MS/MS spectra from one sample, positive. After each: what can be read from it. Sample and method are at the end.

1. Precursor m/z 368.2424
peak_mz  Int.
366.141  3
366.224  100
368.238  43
Tentative composition C18H35NNaO5+. Another ion of the same compound would help confirm this. Observed at 227 s.

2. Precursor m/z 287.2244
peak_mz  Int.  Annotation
109.100  27  C8H13+
121.100  6  C9H13+
135.115  11  C10H15+
137.094  7  C9H13O+
137.130  9  C10H17+
145.120  20  C8H17O2+
160.122  7
169.125  6
181.119  6
191.174  7
201.073  7
215.177  19  C16H23+ (loss of H8O4)
216.038  6
233.191  9  C16H25O+ (loss of 3 H2O)
251.199  100  C16H27O2+ (loss of 2 H2O)
252.201  22
269.207  15  C16H29O3+ (loss of H2O)
285.273  7
Tentative composition C16H31O4+. Confidence 0.68. Observed at 260 s.

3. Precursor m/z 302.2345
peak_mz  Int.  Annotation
95.084  24  C7H11+
107.084  22  C8H11+
123.080  20  C8H11O+
125.096  27  C8H13O+
171.099  14  C9H15O3+
189.110  16  C9H17O4+
191.178  30  C14H23+
203.174  18
207.170  21
209.189  69  C14H25O+ (loss of C2H7NO3)
213.161  16  C16H21+ (loss of H11NO4)
238.215  23  C15H28NO+ (loss of CH2O2 + H2O)
249.184  47  C16H25O2+ (loss of 2 H2O + NH3)
250.187  17
251.201  20
267.192  19  C16H27O3+ (loss of H2O + NH3)
284.220  100  C16H30NO3+ (loss of H2O)
285.223  18
Tentative composition C16H32NO4+. Confidence 0.61. Observed at 264 s.

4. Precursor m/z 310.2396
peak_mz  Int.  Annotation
93.071  23  C7H9+
121.099  29  C9H13+
123.117  29  C9H15+
125.060  24  C7H9O2+
133.099  40  C10H13+
137.059  34  C8H9O2+
147.095  24
151.146  27  C11H19+
171.081  26
193.122  23  C12H17O2+
217.192  100  C16H25+ (loss of C2H7NO3)
235.206  37  C16H27O+ (loss of C2H5NO2)
264.235  30
275.198  27  C18H27O2+ (loss of H2O + NH3)
277.119  31
277.210  29
291.185  25
293.204  23
Tentative composition C18H32NO3+. Confidence 0.57. Observed at 286 s.

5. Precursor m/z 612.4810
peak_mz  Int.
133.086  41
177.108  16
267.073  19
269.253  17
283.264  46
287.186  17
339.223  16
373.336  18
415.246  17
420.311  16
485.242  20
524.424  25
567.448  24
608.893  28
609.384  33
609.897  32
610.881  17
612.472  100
Tentative composition C32H67O10+. The selected precursor is its M+1 isotope peak. Observed at 436 s.

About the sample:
Sample origin: Homo sapiens
Acquired on: maXis
Material: skin swab
Title: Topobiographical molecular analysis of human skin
